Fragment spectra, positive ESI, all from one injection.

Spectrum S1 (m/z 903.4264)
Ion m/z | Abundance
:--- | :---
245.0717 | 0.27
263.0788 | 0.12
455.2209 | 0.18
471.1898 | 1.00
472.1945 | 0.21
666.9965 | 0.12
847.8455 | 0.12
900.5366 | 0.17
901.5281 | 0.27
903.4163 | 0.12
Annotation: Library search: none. Formula: undetermined. tR 4.2 min.

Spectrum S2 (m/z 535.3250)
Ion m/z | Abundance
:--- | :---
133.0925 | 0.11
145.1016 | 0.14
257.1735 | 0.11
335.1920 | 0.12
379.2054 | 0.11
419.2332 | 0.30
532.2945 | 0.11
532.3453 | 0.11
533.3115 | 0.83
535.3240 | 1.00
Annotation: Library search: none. Formula: undetermined. Fragments with one fitting formula: 145.1016 C11H13+. tR 4.5 min.

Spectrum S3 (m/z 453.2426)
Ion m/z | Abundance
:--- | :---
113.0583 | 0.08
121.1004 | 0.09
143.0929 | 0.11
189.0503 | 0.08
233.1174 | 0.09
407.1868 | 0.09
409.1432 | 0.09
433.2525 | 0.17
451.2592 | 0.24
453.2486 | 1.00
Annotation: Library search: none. Formula: undetermined. Fragments with one fitting formula: 121.1004 C9H13+. tR 4.6 min.

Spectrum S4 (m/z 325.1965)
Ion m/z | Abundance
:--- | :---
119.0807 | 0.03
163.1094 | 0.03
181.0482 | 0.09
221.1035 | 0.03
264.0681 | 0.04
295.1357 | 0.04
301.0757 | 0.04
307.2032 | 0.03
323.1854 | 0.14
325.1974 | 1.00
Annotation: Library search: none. Formula: undetermined. Fragments with one fitting formula: 119.0807 C4H11N2O2+. tR 3.1 min.

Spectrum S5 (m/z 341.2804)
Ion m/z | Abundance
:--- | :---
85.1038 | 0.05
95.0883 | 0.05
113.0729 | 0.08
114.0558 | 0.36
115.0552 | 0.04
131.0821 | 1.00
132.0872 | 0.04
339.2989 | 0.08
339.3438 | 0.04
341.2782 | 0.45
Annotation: C19H37N2O3+; most likely C19H36N2O3 as [M+H]+. No structure assigned. A better scan would help confirm this. Estimated probability 0.75. tR 6.0 min.

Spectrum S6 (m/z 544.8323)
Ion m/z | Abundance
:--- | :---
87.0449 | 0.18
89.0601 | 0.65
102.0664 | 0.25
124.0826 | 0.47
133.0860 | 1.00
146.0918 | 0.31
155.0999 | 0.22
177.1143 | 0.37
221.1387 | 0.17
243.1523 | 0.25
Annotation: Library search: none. Formula: undetermined. Fragments with one fitting formula: 146.0918 C5H12N3O2+, 133.0860 C6H13O3+, 89.0601 C4H9O2+. tR 3.9 min.

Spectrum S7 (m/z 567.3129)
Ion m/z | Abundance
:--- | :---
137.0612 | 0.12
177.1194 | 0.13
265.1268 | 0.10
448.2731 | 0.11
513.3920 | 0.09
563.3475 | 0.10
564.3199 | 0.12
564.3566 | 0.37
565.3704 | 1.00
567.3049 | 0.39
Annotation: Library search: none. Formula: undetermined. tR 4.4 min.

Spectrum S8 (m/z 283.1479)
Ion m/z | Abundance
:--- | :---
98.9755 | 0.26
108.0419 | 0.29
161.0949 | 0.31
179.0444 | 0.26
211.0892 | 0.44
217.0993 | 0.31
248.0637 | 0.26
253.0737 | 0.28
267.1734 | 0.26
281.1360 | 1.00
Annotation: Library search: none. Formula: undetermined. tR 1.8 min.

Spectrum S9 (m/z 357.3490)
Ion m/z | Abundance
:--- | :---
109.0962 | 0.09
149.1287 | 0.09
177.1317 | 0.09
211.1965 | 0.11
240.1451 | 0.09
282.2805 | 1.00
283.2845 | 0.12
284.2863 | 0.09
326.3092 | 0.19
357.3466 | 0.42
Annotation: Best ion formula, uncertain: C21H45N2O2+. A better scan would help confirm this. tR 5.8 min.
